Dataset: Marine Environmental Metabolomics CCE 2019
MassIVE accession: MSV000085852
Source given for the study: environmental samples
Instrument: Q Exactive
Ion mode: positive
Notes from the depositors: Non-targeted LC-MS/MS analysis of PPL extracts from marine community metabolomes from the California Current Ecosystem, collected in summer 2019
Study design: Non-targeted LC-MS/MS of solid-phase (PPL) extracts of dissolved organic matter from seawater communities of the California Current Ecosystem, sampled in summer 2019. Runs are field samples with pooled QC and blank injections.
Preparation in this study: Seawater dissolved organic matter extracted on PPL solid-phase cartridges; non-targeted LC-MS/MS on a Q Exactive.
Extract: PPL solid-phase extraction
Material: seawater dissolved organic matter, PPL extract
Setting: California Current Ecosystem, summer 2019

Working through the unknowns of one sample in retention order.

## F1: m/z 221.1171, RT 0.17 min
x = 91.055 y = 62 assignment = C7H7+; x = 105.070 y = 149 assignment = C8H9+; x = 107.086 y = 78 assignment = C8H11+; x = 119.086 y = 145 assignment = C9H11+; x = 133.102 y = 193 assignment = C10H13+ loss of C3H4O3; x = 137.060 y = 237 assignment = C8H9O2+ loss of C5H8O; x = 147.081 y = 142 assignment = C10H11O+ loss of C3H6O2; x = 147.117 y = 127 assignment = C11H15+ loss of C2H2O3; x = 161.060 y = 86 assignment = C10H9O2+ loss of C3H8O; x = 161.096 y = 913 assignment = C11H13O+ loss of C2H4O2; x = 165.055 y = 320 assignment = C9H9O3+ loss of C4H8; x = 175.076 y = 125 assignment = C11H11O2+ loss of C2H6O; x = 175.112 y = 353 assignment = C12H15O+ loss of CH2O2; x = 179.071 y = 68 assignment = C10H11O3+ loss of C3H6; x = 179.107 y = 352 assignment = C11H15O2+ loss of C2H2O; x = 193.123 y = 117 assignment = C12H17O2+ loss of CO; x = 203.106 y = 243; x = 221.117 y = 999 assignment = C13H17O3+ precursor
Likely formula C13H16O3 ([M+H]+, ion C13H17O3+).
Candidates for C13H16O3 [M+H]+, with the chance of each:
CC(=O)C=CC12OC1(C)C=CC(=O)C2(C)C (0.29)
7-tert-butyl-1-oxaspiro[4.5]deca-6,9-diene-2,8-dione, CC(C)(C)C1=CC2(C=CC1=O)CCC(=O)O2 (0.05)
other (0.66)

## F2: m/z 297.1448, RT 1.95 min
x = 111.045 y = 89 assignment = C6H7O2+; x = 124.076 y = 85 assignment = C7H10NO+; x = 159.081 y = 48 assignment = C11H11O+; x = 162.092 y = 48 assignment = C10H12NO+; x = 190.086 y = 66 assignment = C11H12NO2+; x = 234.114 y = 61 assignment = C13H16NO3+ loss of CH5NO2; x = 235.110 y = 76; x = 237.124 y = 75 assignment = C12H17N2O3+ loss of C2H4O2; x = 251.105 y = 98 assignment = C12H15N2O4+ loss of C2H6O; x = 252.086 y = 53; x = 253.118 y = 47 assignment = C12H17N2O4+ loss of C2H4O; x = 261.121 y = 65; x = 262.109 y = 52 assignment = C14H16NO4+ loss of H2O + NH3; x = 279.098 y = 190; x = 279.134 y = 246 assignment = C14H19N2O4+ loss of H2O; x = 280.082 y = 52; x = 280.120 y = 144 assignment = C14H18NO5+ loss of NH3; x = 297.146 y = 999 assignment = C14H21N2O5+ precursor
Tentative composition C14H21N2O5+.

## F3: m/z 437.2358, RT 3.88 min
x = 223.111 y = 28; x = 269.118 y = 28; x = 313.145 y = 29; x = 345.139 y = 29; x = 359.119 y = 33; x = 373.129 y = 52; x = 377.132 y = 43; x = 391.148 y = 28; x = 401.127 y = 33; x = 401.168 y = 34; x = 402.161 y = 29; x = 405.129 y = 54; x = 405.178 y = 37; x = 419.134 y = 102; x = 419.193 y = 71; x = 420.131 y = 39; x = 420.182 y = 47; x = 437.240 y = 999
Not annotated.

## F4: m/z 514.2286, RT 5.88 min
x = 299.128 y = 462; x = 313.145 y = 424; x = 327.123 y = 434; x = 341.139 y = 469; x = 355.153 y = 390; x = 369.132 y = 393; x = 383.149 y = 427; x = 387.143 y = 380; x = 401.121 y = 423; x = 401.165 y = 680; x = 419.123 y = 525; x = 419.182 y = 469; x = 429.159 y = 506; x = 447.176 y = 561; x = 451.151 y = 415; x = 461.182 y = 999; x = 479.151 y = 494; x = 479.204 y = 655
Tentative composition C24H36NO11+. A better scan would help confirm this.

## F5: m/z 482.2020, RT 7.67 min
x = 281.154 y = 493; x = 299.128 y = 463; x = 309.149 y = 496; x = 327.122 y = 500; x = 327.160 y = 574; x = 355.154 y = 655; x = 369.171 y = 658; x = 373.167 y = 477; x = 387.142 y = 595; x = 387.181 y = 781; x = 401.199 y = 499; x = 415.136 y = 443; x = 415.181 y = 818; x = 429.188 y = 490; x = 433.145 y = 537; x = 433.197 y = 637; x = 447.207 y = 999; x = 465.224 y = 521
Likely formula C23H28O10 ([M+NH4]+, ion C23H32NO10+).

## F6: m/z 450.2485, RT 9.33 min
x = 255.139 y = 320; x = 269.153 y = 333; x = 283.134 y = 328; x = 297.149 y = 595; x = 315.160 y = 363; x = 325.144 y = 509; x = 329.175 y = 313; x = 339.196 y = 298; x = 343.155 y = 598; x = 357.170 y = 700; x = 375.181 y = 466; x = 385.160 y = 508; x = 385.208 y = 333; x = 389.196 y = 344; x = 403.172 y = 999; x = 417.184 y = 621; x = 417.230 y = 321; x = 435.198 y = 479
Tentative composition C24H36NO7+.

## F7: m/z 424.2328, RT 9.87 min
x = 171.117 y = 380 assignment = C13H15+; x = 173.097 y = 328 assignment = C12H13O+; x = 185.133 y = 300 assignment = C14H17+; x = 227.143 y = 336 assignment = C16H19O+; x = 241.123 y = 314; x = 255.139 y = 478; x = 269.154 y = 409; x = 273.148 y = 349; x = 287.164 y = 361 assignment = C18H23O3+; x = 297.149 y = 448 assignment = C19H21O3+; x = 315.159 y = 491 assignment = C19H23O4+; x = 329.175 y = 556 assignment = C20H25O4+ loss of C2H9NO3; x = 333.170 y = 315 assignment = C19H25O5+ loss of C3H9NO2; x = 343.154 y = 390; x = 347.186 y = 486 assignment = C20H27O5+ loss of C2H7NO2; x = 357.170 y = 502 assignment = C21H25O5+ loss of CH9NO2; x = 375.180 y = 999; x = 407.205 y = 556
Ion formula C22H34NO7+; adduct and structure open.

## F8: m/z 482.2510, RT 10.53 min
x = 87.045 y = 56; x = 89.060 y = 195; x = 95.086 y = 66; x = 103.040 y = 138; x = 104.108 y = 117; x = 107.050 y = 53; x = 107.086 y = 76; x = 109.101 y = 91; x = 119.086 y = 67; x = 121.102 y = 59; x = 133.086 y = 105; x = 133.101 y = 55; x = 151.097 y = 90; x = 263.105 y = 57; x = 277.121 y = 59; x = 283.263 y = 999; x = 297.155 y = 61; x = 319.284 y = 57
Candidate ion formulas, none certain: C21H41NO9P+ (score 0.79, explains 100%). Under C21H41NO9P+: fragments: 319.284 C18H39O4+, 283.263 C18H35O2+, 277.121 C12H22O5P+, 263.105 C11H20O5P+, 151.097 C6H15O4+, 133.101 C10H13+, 133.086 C6H13O3+, 121.102 C9H13+, 119.086 C9H11+, 109.101 C8H13+, 107.086 C8H11+, 107.050 C7H7O+, 104.108 C5H14NO+, 103.040 C4H7O3+, 95.086 C7H11+, 89.060 C4H9O2+, 87.045 C4H7O2+.
